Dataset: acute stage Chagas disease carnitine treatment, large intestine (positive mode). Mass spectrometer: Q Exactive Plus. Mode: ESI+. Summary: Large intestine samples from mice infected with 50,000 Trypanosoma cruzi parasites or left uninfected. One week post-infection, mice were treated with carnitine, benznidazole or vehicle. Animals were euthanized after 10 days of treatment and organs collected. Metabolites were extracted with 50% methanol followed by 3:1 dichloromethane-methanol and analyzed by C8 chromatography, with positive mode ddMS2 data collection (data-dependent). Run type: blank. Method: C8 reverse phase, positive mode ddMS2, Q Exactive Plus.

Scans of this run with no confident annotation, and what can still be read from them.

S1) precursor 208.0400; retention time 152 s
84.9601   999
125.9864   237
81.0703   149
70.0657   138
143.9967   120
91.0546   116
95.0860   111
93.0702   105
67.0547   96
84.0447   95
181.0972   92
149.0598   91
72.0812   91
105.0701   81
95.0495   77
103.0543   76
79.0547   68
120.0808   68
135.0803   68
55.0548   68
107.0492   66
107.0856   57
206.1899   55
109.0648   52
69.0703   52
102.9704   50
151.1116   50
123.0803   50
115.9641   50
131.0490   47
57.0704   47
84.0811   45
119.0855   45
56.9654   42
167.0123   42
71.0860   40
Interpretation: Fragments with one fitting formula: 84.0447 C4H6NO+, 72.0812 C4H10N+, 70.0657 C4H8N+, 55.0548 C4H7+.

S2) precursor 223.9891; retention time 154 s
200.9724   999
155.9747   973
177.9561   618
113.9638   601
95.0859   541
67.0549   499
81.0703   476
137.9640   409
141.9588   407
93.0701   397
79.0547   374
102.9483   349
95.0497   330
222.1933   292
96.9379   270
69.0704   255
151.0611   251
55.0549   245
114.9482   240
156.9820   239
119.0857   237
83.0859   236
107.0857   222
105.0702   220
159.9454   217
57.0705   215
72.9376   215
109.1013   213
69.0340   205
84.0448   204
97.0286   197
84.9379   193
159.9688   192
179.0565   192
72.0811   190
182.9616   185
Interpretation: Likely inorganic or metal-containing ion. A better scan would help confirm this.

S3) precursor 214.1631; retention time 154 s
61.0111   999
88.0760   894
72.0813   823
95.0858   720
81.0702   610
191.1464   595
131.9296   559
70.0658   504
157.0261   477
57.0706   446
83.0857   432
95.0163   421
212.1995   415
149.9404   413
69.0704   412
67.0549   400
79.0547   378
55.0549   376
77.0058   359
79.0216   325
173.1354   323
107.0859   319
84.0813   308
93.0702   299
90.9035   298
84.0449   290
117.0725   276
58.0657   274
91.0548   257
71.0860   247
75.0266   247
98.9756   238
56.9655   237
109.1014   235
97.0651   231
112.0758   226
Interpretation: Tentative composition C12H24NS+. A better scan would help confirm this.
Assigned peaks: 55.0549 C4H7+ | 57.0706 C4H9+ | 58.0657 C3H8N+ | 61.0111 C2H5S+ | 67.0549 C5H7+ | 69.0704 C5H9+ | 70.0658 C4H8N+ | 71.0860 C5H11+ | 72.0813 C4H10N+ | 75.0266 C3H7S+ | 79.0547 C6H7+ | 81.0702 C6H9+ | 83.0857 C6H11+ | 84.0813 C5H10N+ | 91.0548 C7H7+ | 93.0702 C7H9+ | 95.0858 C7H11+ | 107.0859 C8H11+ | 109.1014 C8H13+ | 117.0725 C6H13S+ loss of C6H11N | 173.1354 C10H21S+ loss of C2H3N

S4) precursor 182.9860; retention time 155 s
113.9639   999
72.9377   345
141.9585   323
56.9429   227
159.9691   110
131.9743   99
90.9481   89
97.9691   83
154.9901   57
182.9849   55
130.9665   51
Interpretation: Likely inorganic or metal-containing ion.

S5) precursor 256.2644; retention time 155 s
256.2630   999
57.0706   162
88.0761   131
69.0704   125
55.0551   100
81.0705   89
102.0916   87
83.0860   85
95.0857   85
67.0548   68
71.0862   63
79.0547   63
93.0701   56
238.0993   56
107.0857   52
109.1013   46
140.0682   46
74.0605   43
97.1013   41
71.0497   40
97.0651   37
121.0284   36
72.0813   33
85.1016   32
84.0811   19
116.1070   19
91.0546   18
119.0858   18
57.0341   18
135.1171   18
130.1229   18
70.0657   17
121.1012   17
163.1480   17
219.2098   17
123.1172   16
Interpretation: Tentatively Palmitamide, CCCCCCCCCCCCCCCC(N)=O or a related isomer (C16H33NO, [M+H]+).
Candidates for C16H33NO [M+H]+, with the chance of each: 38% Palmitamide, CCCCCCCCCCCCCCCC(N)=O | 62% something else
Assigned peaks: 55.0551 C4H7+ | 57.0341 C3H5O+ | 57.0706 C4H9+ | 67.0548 C5H7+ | 69.0704 C5H9+ | 70.0657 C4H8N+ | 71.0497 C4H7O+ | 71.0862 C5H11+ | 72.0813 C4H10N+ | 74.0605 C3H8NO+ | 79.0547 C6H7+ | 81.0705 C6H9+ | 83.0860 C6H11+ | 84.0811 C5H10N+ | 85.1016 C6H13+ | 88.0761 C4H10NO+ | 93.0701 C7H9+ | 95.0857 C7H11+ | 97.0651 C6H9O+ | 97.1013 C7H13+ | 102.0916 C5H12NO+ | 107.0857 C8H11+ | 109.1013 C8H13+ | 116.1070 C6H14NO+ | 121.1012 C9H13+ | 123.1172 C9H15+ | 130.1229 C7H16NO+ | 135.1171 C10H15+ | 256.2630 precursor

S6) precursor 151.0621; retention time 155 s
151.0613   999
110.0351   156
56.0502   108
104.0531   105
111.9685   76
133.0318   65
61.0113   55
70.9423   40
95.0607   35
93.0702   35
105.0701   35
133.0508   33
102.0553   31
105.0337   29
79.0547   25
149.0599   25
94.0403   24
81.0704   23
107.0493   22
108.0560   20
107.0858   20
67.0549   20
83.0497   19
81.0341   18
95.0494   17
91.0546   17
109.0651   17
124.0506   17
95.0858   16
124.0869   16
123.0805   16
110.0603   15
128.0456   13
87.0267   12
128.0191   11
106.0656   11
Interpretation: Ion formula C6H7N4O+; adduct and structure open.

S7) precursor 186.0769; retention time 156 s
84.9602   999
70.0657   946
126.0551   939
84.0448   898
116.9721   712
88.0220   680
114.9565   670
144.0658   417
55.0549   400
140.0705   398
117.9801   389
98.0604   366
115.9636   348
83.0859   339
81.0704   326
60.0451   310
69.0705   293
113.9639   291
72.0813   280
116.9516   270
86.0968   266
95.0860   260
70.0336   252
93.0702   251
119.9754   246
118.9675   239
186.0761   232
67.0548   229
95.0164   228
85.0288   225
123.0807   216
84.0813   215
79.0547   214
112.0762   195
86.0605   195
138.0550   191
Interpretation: Ion C8H12NO4+, likely [M+H]+ of C8H11NO4; structure open.
Assigned peaks: 55.0549 C4H7+ | 60.0451 C2H6NO+ | 67.0548 C5H7+ | 69.0705 C5H9+ | 70.0657 C4H8N+ | 72.0813 C4H10N+ | 79.0547 C6H7+ | 81.0704 C6H9+ | 83.0859 C6H11+ | 84.0448 C4H6NO+ | 84.0813 C5H10N+ | 85.0288 C4H5O2+ | 86.0605 C4H8NO+ | 86.0968 C5H12N+ loss of C3O4 | 93.0702 C7H9+ loss of CH3NO4 | 95.0860 C7H11+ loss of CHNO4 | 98.0604 C5H8NO+ loss of C3H4O3 | 112.0762 C6H10NO+ loss of C2H2O3 | 126.0551 C6H8NO2+ loss of C2H4O2 | 138.0550 C7H8NO2+ loss of CH4O2 | 140.0705 C7H10NO2+ loss of CH2O2 | 144.0658 C6H10NO3+ loss of C2H2O | 186.0761 precursor

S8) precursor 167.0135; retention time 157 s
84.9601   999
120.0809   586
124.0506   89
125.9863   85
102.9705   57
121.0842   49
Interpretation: Reads as calcium adduct ion (CaC5H7N2O2+). A better scan would help confirm this.

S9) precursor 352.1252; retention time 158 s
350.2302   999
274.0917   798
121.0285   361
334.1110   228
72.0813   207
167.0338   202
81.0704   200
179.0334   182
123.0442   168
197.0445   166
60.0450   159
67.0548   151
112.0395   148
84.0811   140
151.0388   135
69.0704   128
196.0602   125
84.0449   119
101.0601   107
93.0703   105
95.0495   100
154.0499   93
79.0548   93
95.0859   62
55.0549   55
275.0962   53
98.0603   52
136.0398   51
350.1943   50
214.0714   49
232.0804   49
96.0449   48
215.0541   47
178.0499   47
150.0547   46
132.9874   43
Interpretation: Ion C13H22NO10+, likely [M+H]+ of C13H21NO10; structure open.
Candidates for C13H21NO10 [M+H]+, with the chance of each: 11% N-Acetyl-9-O-acetylneuraminic acid, CC(=O)NC1C(O)CC(O)(C(=O)O)OC1C(O)C(O)COC(C)=O | 4% CC(=O)NC1C(OC(C)=O)CC(O)(C(=O)O)OC1C(O)C(O)CO | 85% something else
Assigned peaks: 55.0549 C4H7+ | 60.0450 C2H6NO+ | 67.0548 C5H7+ | 69.0704 C5H9+ | 72.0813 C4H10N+ | 79.0548 C6H7+ | 81.0704 C6H9+ | 84.0449 C4H6NO+ | 84.0811 C5H10N+ | 93.0703 C7H9+ | 95.0495 C6H7O+ | 95.0859 C7H11+ | 96.0449 C5H6NO+ | 98.0603 C5H8NO+ | 101.0601 C5H9O2+ | 112.0395 C5H6NO2+ | 121.0285 C7H5O2+ | 123.0442 C7H7O2+ | 136.0398 C7H6NO2+ | 150.0547 C8H8NO2+ | 151.0388 C8H7O3+ | 154.0499 C7H8NO3+ | 167.0338 C8H7O4+ | 178.0499 C9H8NO3+ | 179.0334 C9H7O4+ | 214.0714 C9H12NO5+

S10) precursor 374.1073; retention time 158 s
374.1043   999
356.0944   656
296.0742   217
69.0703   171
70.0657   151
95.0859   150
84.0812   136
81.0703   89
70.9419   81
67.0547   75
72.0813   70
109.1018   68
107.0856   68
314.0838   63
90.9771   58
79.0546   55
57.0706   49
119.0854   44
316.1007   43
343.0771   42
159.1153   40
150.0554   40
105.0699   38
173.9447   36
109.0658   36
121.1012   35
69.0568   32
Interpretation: Fragments with one fitting formula: 121.1012 C9H13+, 119.0854 C9H11+, 109.1018 C8H13+, 107.0856 C8H11+, 105.0699 C8H9+, 95.0859 C7H11+, 84.0812 C5H10N+, 81.0703 C6H9+, 79.0546 C6H7+, 72.0813 C4H10N+, 70.0657 C4H8N+, 69.0703 C5H9+, 67.0547 C5H7+. Commonly read as 84.0812 (lysine or pipecolate immonium), 70.0657 (proline immonium), though other structures fit.

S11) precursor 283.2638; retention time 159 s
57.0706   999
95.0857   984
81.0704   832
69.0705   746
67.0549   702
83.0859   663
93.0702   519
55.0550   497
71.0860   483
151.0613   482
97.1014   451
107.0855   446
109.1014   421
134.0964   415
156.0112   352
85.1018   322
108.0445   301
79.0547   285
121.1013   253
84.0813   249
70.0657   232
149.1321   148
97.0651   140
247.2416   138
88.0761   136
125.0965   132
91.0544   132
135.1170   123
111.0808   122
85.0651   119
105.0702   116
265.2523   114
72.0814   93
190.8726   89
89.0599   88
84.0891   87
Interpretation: Fragments with one fitting formula: 125.0965 C8H13O+, 111.0808 C7H11O+, 109.1014 C8H13+, 97.1014 C7H13+, 97.0651 C6H9O+, 95.0857 C7H11+, 89.0599 C4H9O2+, 85.1018 C6H13+, 85.0651 C5H9O+, 83.0859 C6H11+, 81.0704 C6H9+, 79.0547 C6H7+, 72.0814 C4H10N+, 71.0860 C5H11+, 70.0657 C4H8N+, 69.0705 C5H9+, 67.0549 C5H7+. Commonly read as 70.0657 (proline immonium), though other structures fit.

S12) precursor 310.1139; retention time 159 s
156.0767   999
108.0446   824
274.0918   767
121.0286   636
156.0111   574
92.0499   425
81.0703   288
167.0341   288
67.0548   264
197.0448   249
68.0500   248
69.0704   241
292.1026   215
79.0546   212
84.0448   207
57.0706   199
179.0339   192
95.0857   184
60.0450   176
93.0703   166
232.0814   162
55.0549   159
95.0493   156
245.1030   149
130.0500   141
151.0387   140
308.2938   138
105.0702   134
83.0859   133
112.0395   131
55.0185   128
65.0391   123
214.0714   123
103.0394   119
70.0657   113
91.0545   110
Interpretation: Ion formula C11H20NO9+; adduct and structure open.
Assigned peaks: 55.0185 C3H3O+ | 55.0549 C4H7+ | 57.0706 C4H9+ | 60.0450 C2H6NO+ | 65.0391 C5H5+ | 67.0548 C5H7+ | 68.0500 C4H6N+ | 69.0704 C5H9+ | 70.0657 C4H8N+ | 79.0546 C6H7+ | 81.0703 C6H9+ | 83.0859 C6H11+ | 84.0448 C4H6NO+ | 91.0545 C7H7+ | 92.0499 C6H6N+ | 93.0703 C7H9+ | 95.0493 C6H7O+ | 95.0857 C7H11+ | 103.0394 C4H7O3+ | 105.0702 C8H9+ | 108.0446 C6H6NO+ | 112.0395 C5H6NO2+ | 121.0286 C7H5O2+ | 130.0500 C5H8NO3+ | 151.0387 C8H7O3+ | 167.0341 C8H7O4+ | 179.0339 C9H7O4+ | 197.0448 C9H9O5+ | 214.0714 C9H12NO5+ loss of C2H8O4 | 232.0814 C9H14NO6+ loss of C2H6O3 | 274.0918 C11H16NO7+ loss of 2 H2O | 292.1026 C11H18NO8+ loss of H2O

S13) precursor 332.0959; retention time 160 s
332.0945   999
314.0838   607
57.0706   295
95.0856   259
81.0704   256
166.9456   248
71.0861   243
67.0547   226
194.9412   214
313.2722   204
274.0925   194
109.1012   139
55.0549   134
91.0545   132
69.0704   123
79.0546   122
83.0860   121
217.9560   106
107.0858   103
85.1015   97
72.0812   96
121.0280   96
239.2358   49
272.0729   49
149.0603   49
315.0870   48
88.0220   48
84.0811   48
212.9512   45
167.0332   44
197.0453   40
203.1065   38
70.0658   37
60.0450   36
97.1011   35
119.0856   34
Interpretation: Ion formula C11H19NNaO9+; adduct and structure open.
Candidates for C11H19NO9 [M+Na]+, with the chance of each: 24% N-acetylneuraminate, CC(=O)NC1C(O)CC(O)(C(=O)O)OC1C(O)C(O)CO | 12% Aceneuramic acid, CC(=O)NC(C(O)CC(=O)C(=O)O)C(O)C(O)C(O)CO | 6% CC(=O)NC1C(O)CC(O)(C(=O)O)OC(C(O)CO)C1O | 6% CC(=O)NC(O)(CC(=O)C(=O)O)CC(O)C(O)C(O)CO | 52% something else
Assigned peaks: 55.0549 C4H7+ | 57.0706 C4H9+ | 60.0450 C2H6NO+ | 67.0547 C5H7+ | 69.0704 C5H9+ | 70.0658 C4H8N+ | 71.0861 C5H11+ | 72.0812 C4H10N+ | 79.0546 C6H7+ | 81.0704 C6H9+ | 83.0860 C6H11+ | 84.0811 C5H10N+ | 85.1015 C6H13+ | 91.0545 C7H7+ | 95.0856 C7H11+ | 97.1011 C7H13+ | 107.0858 C8H11+ | 109.1012 C8H13+ | 119.0856 C9H11+ | 121.0280 C7H5O2+ | 149.0603 C9H9O2+ | 197.0453 C9H9O5+ | 274.0925 C11H16NO7+ loss of H3NaO2 | 332.0945 precursor

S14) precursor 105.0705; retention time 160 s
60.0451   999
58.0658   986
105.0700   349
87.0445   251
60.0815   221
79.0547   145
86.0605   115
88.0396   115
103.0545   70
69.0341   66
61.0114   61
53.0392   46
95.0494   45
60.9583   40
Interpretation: Fragments with one fitting formula: 103.0545 C8H7+, 79.0547 C6H7+.

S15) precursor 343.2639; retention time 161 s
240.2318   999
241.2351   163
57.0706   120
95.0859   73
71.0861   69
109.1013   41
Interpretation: Tentative composition C23H35O2+. A better scan would help confirm this. Some main peaks are unassigned, so the spectrum may be mixed.

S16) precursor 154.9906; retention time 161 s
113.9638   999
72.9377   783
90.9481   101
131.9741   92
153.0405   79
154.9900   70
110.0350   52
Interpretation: Likely inorganic or metal-containing ion.
